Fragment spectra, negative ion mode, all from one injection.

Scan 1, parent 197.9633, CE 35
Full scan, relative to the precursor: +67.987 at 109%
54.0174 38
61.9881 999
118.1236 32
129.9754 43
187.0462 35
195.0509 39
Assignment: Probably not a sample metabolite as such: salt cluster ion, C2H2NO7Na2-. This scan alone may not settle the call. tR 7.5 min.

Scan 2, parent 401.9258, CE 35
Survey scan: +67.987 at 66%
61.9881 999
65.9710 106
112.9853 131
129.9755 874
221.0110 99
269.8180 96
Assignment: Probably not a sample metabolite as such: salt cluster ion, C5H5NO13Na5-. tR 7.5 min.

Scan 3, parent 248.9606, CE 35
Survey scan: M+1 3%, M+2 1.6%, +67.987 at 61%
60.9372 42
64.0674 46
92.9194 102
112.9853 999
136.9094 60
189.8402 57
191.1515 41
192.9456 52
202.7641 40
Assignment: Likely inorganic or metal-containing ion. This scan alone may not settle the call. tR 7.5 min.

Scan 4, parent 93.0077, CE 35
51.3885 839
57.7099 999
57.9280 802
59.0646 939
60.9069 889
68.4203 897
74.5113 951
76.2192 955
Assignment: Likely inorganic or metal-containing ion. This scan alone may not settle the call. tR 7.5 min.

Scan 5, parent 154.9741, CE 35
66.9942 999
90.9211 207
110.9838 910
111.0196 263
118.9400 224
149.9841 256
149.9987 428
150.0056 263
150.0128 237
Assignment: Precursor loses CO2 to 110.9838. Formula: undetermined. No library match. tR 7.5 min.

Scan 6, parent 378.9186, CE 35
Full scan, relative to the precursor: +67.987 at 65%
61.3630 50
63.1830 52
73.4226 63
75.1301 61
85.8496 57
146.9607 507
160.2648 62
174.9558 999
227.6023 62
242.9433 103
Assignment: Likely inorganic or metal-containing ion. tR 7.5 min.

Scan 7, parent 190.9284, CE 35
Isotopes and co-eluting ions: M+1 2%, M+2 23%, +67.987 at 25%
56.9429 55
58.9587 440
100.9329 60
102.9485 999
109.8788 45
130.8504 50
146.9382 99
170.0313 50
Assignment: Likely inorganic or metal-containing ion. tR 7.6 min.

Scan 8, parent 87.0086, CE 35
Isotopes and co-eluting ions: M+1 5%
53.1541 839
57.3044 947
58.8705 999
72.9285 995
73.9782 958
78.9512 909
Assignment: The ion is C3H3O3-. Possibly formed in the source. Some main peaks are unassigned, so the spectrum may be mixed. tR 7.6 min.

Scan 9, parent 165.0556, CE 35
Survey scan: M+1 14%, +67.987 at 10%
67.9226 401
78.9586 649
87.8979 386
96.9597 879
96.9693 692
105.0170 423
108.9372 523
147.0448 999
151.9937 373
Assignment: The ion is C9H9O3-. Some main peaks are unassigned, so the spectrum may be mixed. tR 7.6 min.

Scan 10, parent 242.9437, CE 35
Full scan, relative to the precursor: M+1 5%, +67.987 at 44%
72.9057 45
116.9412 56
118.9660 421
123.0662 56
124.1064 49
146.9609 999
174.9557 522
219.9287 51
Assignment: Likely inorganic or metal-containing ion. This scan alone may not settle the call. tR 7.6 min.

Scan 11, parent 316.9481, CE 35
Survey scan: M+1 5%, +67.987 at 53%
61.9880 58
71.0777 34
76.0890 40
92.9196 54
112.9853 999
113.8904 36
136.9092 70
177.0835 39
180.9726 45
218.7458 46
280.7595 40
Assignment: Likely inorganic or metal-containing ion. tR 7.6 min.

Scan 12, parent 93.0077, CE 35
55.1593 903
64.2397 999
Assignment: Likely inorganic or metal-containing ion. This scan alone may not settle the call. tR 7.6 min.

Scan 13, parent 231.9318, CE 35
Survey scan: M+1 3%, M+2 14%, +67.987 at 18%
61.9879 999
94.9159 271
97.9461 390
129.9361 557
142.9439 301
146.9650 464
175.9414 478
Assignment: Likely inorganic or metal-containing ion. tR 7.6 min.

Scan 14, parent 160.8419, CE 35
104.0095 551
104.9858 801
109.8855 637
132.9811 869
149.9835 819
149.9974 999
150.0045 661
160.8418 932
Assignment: Likely inorganic or metal-containing ion. This scan alone may not settle the call. tR 7.6 min.

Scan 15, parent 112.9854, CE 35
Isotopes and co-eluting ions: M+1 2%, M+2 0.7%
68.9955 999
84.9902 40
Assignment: [M-H]- of C2HF3O2, probably Trifluoroacetic acid, O=C(O)C(F)(F)F. tR 7.6 min.
Candidates for C2HF3O2 [M-H]-, with the chance of each: Trifluoroacetic acid, O=C(O)C(F)(F)F: 0.81 | not listed: 0.19
Fragment ions: 68.9955 = CF3- loss of CO2

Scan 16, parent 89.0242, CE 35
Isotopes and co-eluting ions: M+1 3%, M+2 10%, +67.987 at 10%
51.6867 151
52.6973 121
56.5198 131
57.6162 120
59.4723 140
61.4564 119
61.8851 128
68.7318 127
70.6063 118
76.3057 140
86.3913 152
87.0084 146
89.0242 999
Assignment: Best ion formula, uncertain: C3H5O3-. Possibly formed in the source. Some main peaks are unassigned, so the spectrum may be mixed. tR 7.6 min.

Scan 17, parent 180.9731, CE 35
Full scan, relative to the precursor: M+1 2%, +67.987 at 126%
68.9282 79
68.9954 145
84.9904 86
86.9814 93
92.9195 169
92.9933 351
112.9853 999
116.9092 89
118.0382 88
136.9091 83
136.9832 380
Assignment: [M-H+HCOONa]- of C2HF3O2, probably Trifluoroacetic acid, O=C(O)C(F)(F)F. Another ion of the same compound would help confirm this. tR 7.6 min.
Fragment ions: 68.9954 = CF3- | 84.9904 = CF3O- loss of C2HNaO3 | 112.9853 = C2F3O2- loss of CHNaO2 | 136.9832 = C2HF3NaO2- loss of CO2

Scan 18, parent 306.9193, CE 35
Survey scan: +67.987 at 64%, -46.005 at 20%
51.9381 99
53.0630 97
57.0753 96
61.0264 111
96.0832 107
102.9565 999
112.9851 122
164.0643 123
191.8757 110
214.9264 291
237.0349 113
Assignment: Probably not a sample metabolite as such: salt cluster ion, C4O4ClF6Na2-. tR 7.7 min.

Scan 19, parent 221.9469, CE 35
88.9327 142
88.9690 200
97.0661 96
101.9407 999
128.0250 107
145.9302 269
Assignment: Likely inorganic or metal-containing ion. tR 7.7 min.

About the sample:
Species: Vibrio cholerae
Acquired on: Thermo Fusion Orbitrap
Sample: method: rp neg; strain: N16961 background; material: bacterial cells; factor: mutanat; sample source: Bacterial origin
Title: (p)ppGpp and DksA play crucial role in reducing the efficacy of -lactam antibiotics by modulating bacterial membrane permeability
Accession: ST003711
